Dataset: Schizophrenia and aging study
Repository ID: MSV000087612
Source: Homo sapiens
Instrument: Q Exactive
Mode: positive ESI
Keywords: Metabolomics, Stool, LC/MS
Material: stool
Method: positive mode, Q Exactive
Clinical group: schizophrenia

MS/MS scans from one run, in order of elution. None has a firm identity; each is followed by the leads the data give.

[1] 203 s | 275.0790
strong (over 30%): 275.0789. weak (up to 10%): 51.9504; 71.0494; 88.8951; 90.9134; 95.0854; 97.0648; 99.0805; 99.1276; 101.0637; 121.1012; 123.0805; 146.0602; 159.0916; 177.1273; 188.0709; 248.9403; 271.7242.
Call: Composition C15H12N2NaO2+; not identified further. This ion alone may not settle the call.

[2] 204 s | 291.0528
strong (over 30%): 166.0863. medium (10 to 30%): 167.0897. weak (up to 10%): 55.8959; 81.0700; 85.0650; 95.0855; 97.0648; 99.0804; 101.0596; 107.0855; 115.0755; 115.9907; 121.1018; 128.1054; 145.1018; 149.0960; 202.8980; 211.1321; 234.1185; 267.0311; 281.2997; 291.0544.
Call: Composition C15H12KN2O2+; not identified further. This ion alone may not settle the call.

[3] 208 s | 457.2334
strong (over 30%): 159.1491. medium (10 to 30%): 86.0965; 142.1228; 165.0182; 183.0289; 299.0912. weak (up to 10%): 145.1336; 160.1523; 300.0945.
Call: Candidate ion formulas, none certain: C25H33N2O6+ (score 0.83, explains 89%). Top candidate: [M+H]+ of C25H32N2O6. Assuming C25H33N2O6+: peaks explained: 299.0912 C17H15O5+, 183.0289 C8H7O5+, 165.0182 C8H5O4+, 159.1491 C8H19N2O+, 145.1336 C7H17N2O+, 142.1228 C8H16NO+, 86.0965 C5H12N+.

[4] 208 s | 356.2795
strong (over 30%): 62.0604 [C2H8NO+]; 198.1491 [C11H20NO2+ (C9H18O2 lost)]; 216.1593 [C11H22NO3+ (C9H16O lost)]; 320.2585 [C20H34NO2+ (2 H2O lost)]. medium (10 to 30%): 90.9766; 205.0496; 220.9344; 238.1801 [C14H24NO2+ (C6H14O2 lost)]; 338.2686 [C20H36NO3+ (H2O lost)]. weak (up to 10%): 69.0701 [C5H9+]; 81.0699 [C6H9+]; 83.0855 [C6H11+]; 95.0856 [C7H11+]; 109.1011 [C8H13+]; 199.1330 [C11H19O3+ (C9H19NO lost)]; 199.1533; 222.0761; 255.0840; 288.9213; 311.1462; 321.2608; 339.2737.
Call: A weak lead: NAE 18:2;O2, C20H37NO4, [M+H]+.

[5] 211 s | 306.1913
strong (over 30%): 97.0648 [C6H9O+]; 113.0597 [C6H9O2+ (C8H19NO4 lost)]. medium (10 to 30%): 57.0339 [C3H5O+]; 59.0496 [C3H7O+]; 67.0545 [C5H7+]; 69.0702 [C5H9+]; 71.0494 [C4H7O+]; 81.0700 [C6H9+]; 85.0648 [C5H9O+]; 86.0964; 90.9766; 95.0856 [C7H11+]; 99.0440 [C5H7O2+]; 101.0597 [C5H9O2+]; 111.0806 [C7H11O+ (C7H17NO5 lost)]; 114.0632; 126.1279; 164.0704 [C9H10NO2+ (C5H18O4 lost)]; 263.0634. weak (up to 10%): 55.0547 [C4H7+]; 121.1013 [C9H13+ (C5H15NO6 lost)]; 123.1168 [C9H15+ (C5H13NO6 lost)].
Call: Tentative composition C14H28NO6+.

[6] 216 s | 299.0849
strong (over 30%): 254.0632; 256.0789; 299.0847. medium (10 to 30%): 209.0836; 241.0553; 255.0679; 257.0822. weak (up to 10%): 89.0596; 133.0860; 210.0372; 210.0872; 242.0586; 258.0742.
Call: Losses from the precursor: HNCO to 256.0789, CH3NO to 254.0632. Candidate ion formulas, none certain: C16H15N2O2S+ (score 0.80, explains 69%); C10H16N2NaO7+ (score 0.19, explains 63%). Top candidate: [M+H]+ of C16H14N2O2S. Assuming C16H15N2O2S+: peaks explained: 256.0789 C15H14NOS+, 254.0632 C15H12NOS+, 210.0372 C13H8NS+.

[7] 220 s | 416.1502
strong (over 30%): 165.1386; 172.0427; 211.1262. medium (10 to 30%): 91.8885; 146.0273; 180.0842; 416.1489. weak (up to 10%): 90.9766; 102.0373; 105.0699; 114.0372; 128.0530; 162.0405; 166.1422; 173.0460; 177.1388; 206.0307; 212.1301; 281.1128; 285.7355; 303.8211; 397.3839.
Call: Fragments with one fitting formula: 165.1386 C10H17N2+, 105.0699 C8H9+.

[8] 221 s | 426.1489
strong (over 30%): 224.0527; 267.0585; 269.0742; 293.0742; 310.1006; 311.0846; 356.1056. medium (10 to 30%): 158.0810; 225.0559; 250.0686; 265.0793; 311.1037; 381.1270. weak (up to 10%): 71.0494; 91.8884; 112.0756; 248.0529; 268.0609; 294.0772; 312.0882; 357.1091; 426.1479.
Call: Losses from the precursor: CH3NO to 381.1270. Fragments with one fitting formula: 158.0810 C7H12NO3+, 112.0756 C6H10NO+, 71.0494 C4H7O+.

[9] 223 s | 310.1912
strong (over 30%): 74.0966 [C4H12N+]. medium (10 to 30%): 224.0529; 250.0685. weak (up to 10%): 67.0545 [C5H7+]; 69.0701 [C5H9+]; 75.1001; 81.0700 [C6H9+]; 90.9766; 95.0856 [C7H11+]; 97.0647; 106.9504; 109.1013 [C8H13+]; 123.0418; 123.0807 [C8H11O+ (C11H13N3 lost)]; 147.0653; 156.0111; 156.0765; 237.1020 [C15H13N2O+ (C4H11N lost)]; 248.0524; 266.0631; 268.0781; 275.2007.
Call: Tentative composition C19H24N3O+.

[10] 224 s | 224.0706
strong (over 30%): 196.0760 [C13H10NO+ (CO lost)]. medium (10 to 30%): 197.0794; 224.0704 [C14H10NO2+ precursor]. weak (up to 10%): 113.9638; 141.9587; 159.9691.
Call: Tentative composition C14H10NO2+.

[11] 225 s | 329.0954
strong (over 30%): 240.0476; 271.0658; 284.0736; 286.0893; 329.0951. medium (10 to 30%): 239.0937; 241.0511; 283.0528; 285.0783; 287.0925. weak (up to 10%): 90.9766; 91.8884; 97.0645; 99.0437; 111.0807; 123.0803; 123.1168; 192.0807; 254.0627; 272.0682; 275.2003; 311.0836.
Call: Losses from the precursor: HNCO to 286.0893, CH3NO to 284.0736, C2H6O to 283.0528. Candidate ion formulas, none certain: C17H17N2O3S+ (score 0.88, explains 62%); C11H18N2NaO8+ (score 0.12, explains 55%). Top candidate: [M+H]+ of C17H16N2O3S. Assuming C17H17N2O3S+: peaks explained: 286.0893 C16H16NO2S+, 284.0736 C16H14NO2S+, 254.0627 C15H12NOS+, 240.0476 C14H10NOS+, 192.0807 C14H10N+, 123.0803 C8H11O+, 99.0437 C5H7O2+, 97.0645 C6H9O+.

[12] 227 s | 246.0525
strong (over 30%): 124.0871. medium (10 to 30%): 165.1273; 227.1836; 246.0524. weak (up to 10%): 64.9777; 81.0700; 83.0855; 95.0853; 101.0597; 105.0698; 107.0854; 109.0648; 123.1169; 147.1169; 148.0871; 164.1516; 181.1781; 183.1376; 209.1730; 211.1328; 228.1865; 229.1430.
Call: Fragments with one fitting formula: 124.0871 C6H10N3+.

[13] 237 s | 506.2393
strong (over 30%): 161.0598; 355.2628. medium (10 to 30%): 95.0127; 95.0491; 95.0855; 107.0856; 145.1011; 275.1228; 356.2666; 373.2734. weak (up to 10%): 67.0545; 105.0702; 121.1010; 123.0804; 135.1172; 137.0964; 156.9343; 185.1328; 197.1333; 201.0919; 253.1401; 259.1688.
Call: Fragments with one fitting formula: 145.1011 C11H13+, 137.0964 C9H13O+, 135.1172 C10H15+, 123.0804 C8H11O+, 121.1010 C9H13+, 107.0856 C8H11+, 105.0702 C8H9+, 95.0855 C7H11+, 95.0491 C6H7O+, 95.0127 C5H3O2+, 67.0545 C5H7+.

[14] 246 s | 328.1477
strong (over 30%): 240.0840 [C15H14NS+ (C3H8N2O lost)]; 283.0898 [C16H15N2OS+ (C2H7N lost)]. medium (10 to 30%): 193.0889 [C14H11N+•]; 238.0684 [C15H12NS+ (C3H10N2O lost)]; 284.0931. weak (up to 10%): 83.0857; 100.0393; 225.0608; 239.0723; 241.0874; 285.0842.
Call: Ion C18H22N3OS+, likely [M+H]+ of C18H21N3OS; structure open.

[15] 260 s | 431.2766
strong (over 30%): 105.0700 [C8H9+]; 431.2764 [C24H40NaO5+ precursor]. medium (10 to 30%): 90.9766; 91.8880; 121.0650 [C8H9O+]. weak (up to 10%): 69.0338 [C4H5O+]; 92.9343; 97.0650 [C6H9O+]; 103.0329; 119.0856 [C9H11+]; 121.1013 [C9H13+]; 123.0805 [C8H11O+]; 158.2085; 158.9641; 161.1324 [C12H17+]; 201.1638 [C15H21+]; 290.3318; 355.1133; 383.9134; 413.3049; 414.2995.
Call: Tentative composition C24H40NaO5+. This scan alone may not settle the call.
Chance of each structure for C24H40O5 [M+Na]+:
  cholic acid, CC(CCC(=O)O)C1CCC2C3C(O)CC4CC(O)CCC4(C)C3CC(O)C12C, p=0.14
  avicholic acid, CC(CCC(=O)O)C1C(O)CC2C3C(O)CC4CC(O)CCC4(C)C3CCC21C, p=0.08
  6a,12a-Dihydroxylithocholic acid, CC(CCC(=O)O)C1CCC2C3CC(O)C4CC(O)CCC4(C)C3CC(O)C12C, p=0.07
  CC(C(=O)OCCO)C1CCC2C3C(O)CC4CC(O)CCC4(C)C3CCC12C, p=0.07
  Muricholic acid, CC(CCC(=O)O)C1CCC2C3C(O)C(O)C4CC(O)CCC4(C)C3CCC12C, p=0.06
  not listed, p=0.58

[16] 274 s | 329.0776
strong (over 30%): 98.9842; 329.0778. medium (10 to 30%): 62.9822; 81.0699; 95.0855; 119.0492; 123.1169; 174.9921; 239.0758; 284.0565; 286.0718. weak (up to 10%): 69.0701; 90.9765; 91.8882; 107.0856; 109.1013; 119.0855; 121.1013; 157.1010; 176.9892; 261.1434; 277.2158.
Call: Losses from the precursor: HNCO to 286.0718, CH3NO to 284.0565. Fragments with one fitting formula: 157.1010 C12H13+, 123.1169 C9H15+, 121.1013 C9H13+, 119.0855 C9H11+, 109.1013 C8H13+, 107.0856 C8H11+, 95.0855 C7H11+, 81.0699 C6H9+, 69.0701 C5H9+.

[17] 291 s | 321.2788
strong (over 30%): 62.0604; 67.0545 [C5H7+]; 81.0700 [C6H9+]; 93.0699 [C7H9+]; 95.0855 [C7H11+]; 109.1013 [C8H13+]; 113.0600 [C6H9O2+]; 121.1013 [C9H13+]; 135.1169 [C10H15+ (C11H22O2 lost)]; 199.1700 [C12H23O2+ (C9H14 lost)]. medium (10 to 30%): 55.0547 [C4H7+]; 69.0702 [C5H9+]; 87.0441 [C4H7O2+]; 105.0698 [C8H9+]; 107.0856 [C8H11+]; 119.0857 [C9H11+]; 123.1169 [C9H15+ (C12H22O2 lost)]; 133.1013 [C10H13+ (C11H24O2 lost)]; 145.1014 [C11H13+ (C10H24O2 lost)]; 163.1483 [C12H19+ (C9H18O2 lost)]; 303.2678 [C21H35O+ (H2O lost)]; 321.2788 [C21H37O2+ precursor].
Call: Composition C21H37O2+; not identified further.

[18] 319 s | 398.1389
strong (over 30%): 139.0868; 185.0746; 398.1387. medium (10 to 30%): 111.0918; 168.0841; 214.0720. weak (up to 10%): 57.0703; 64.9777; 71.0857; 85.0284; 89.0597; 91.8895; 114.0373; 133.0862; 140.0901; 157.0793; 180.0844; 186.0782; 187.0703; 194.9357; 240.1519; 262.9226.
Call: Fragments with one fitting formula: 139.0868 C7H11N2O+, 111.0918 C6H11N2+, 89.0597 C4H9O2+, 85.0284 C4H5O2+.

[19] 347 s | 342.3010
strong (over 30%): 76.0395; 163.0750; 301.1406. medium (10 to 30%): 81.0700 [C6H9+]; 83.0856 [C6H11+]; 89.0597; 95.0854 [C7H11+]; 105.0338 [C7H5O+]; 109.1012 [C8H13+]; 121.1014 [C9H13+]; 123.1168 [C9H15+]; 135.1168 [C10H15+]; 149.1328 [C11H17+ (C9H23NO3 lost)]; 196.0972; 279.2316 [C18H31O2+ (C2H9NO lost)]; 302.1445. weak (up to 10%): 69.0700 [C5H9+]; 107.0853 [C8H11+]; 119.0855 [C9H11+]; 133.0861; 133.1012 [C10H13+]; 137.1328 [C10H17+].
Call: Composition C20H40NO3+; not identified further.

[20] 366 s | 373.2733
strong (over 30%): 81.0700 [C6H9+]; 90.9766; 215.1796 [C16H23+ (C8H14O3 lost)]; 309.2577 [C23H33+ (CH2O2 + H2O lost)]; 355.2623. medium (10 to 30%): 69.0703 [C5H9+]; 89.0597; 93.0700 [C7H9+]; 95.0855 [C7H11+]; 107.0855 [C8H11+]; 109.1012 [C8H13+]; 113.0595 [C6H9O2+]; 119.0857 [C9H11+]; 121.1012 [C9H13+]; 133.1015 [C10H13+]; 147.1170 [C11H15+]; 158.9642; 201.1638 [C15H21+ (C9H16O3 lost)]; 213.1638 [C16H21+ (C8H16O3 lost)]; 310.2606; 337.2523 [C24H33O+ (2 H2O lost)]; 356.2669.
Call: Composition C24H37O3+; not identified further. Likely class: Steroids and steroid derivatives.
Chance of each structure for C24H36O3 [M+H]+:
  CC(CCC(=O)O)C1CCC2C3=CCC4CCCCC4(C)C3CC(=O)C21C (in silico), p=0.10
  not listed, p=0.90

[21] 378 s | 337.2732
strong (over 30%): 67.0545 [C5H7+]; 69.0701 [C5H9+]; 81.0700 [C6H9+]; 83.0856 [C6H11+]; 95.0855 [C7H11+]; 109.1013 [C8H13+]; 121.1014 [C9H13+]; 337.2734 [C21H37O3+ precursor]. medium (10 to 30%): 55.0547 [C4H7+]; 57.0339 [C3H5O+]; 57.0703 [C4H9+]; 79.0544 [C6H7+]; 93.0698 [C7H9+]; 97.1012 [C7H13+]; 107.0856 [C8H11+]; 119.0857 [C9H11+]; 123.0806 [C8H11O+]; 123.1168 [C9H15+]; 133.1013 [C10H13+]; 149.1327 [C11H17+ (C10H20O3 lost)]; 184.8893; 263.2370 [C18H31O+ (C3H6O2 lost)].
Call: A weak lead: MG 18:2, C21H38O4, [M+H-H2O]+.

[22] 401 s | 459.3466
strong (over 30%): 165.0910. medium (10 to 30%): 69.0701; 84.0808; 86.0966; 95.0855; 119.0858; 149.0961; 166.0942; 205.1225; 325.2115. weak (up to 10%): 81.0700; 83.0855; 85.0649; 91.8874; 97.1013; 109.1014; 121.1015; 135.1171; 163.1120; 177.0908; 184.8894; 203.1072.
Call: Fragments with one fitting formula: 163.1120 C11H15O+, 149.0961 C10H13O+, 135.1171 C10H15+, 121.1015 C9H13+, 119.0858 C9H11+, 109.1014 C8H13+, 97.1013 C7H13+, 95.0855 C7H11+, 86.0966 C5H12N+, 85.0649 C5H9O+, 84.0808 C5H10N+, 83.0855 C6H11+, 81.0700 C6H9+, 69.0701 C5H9+.

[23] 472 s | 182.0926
strong (over 30%): 97.0760 [C5H9N2+ (C3H3NO2 lost)]; 111.0918 [C6H11N2+ (C2HNO2 lost)]; 112.0870 [C5H10N3+ (C3H2O2 lost)]; 113.9638; 123.0805; 123.0918 [C7H11N2+ (CHNO2 lost)]; 124.0873 [C6H10N3+ (C2H2O2 lost)]; 138.1028 [C7H12N3+ (CO2 lost)]; 164.1185. medium (10 to 30%): 59.0608 [C2H7N2+ (C6H5NO2 lost)]; 70.0654 [C4H8N+ (C4H4N2O2 lost)]; 83.0604 [C4H7N2+ (C4H5NO2 lost)]; 85.0760 [C4H9N2+ (C4H3NO2 lost)]; 95.0603 [C5H7N2+ (C3H5NO2 lost)]; 98.0712 [C4H8N3+ (C4H4O2 lost)]; 110.0713 [C5H8N3+ (C3H4O2 lost)]; 112.0506 [C4H6N3O+ (C4H6O lost)]; 131.9744; 136.0872 [C7H10N3+ (CH2O2 lost)]; 139.9881; 140.1185; 141.9588.
Call: Tentative composition C8H12N3O2+. This spectrum alone may not be enough to confirm it.
Chance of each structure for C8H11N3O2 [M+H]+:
  CC1NC(C(=O)O)Cc2[nH]cnc21, p=0.18
  CC1(C(=O)O)Cc2nc[nH]c2CN1, p=0.03
  not listed, p=0.79
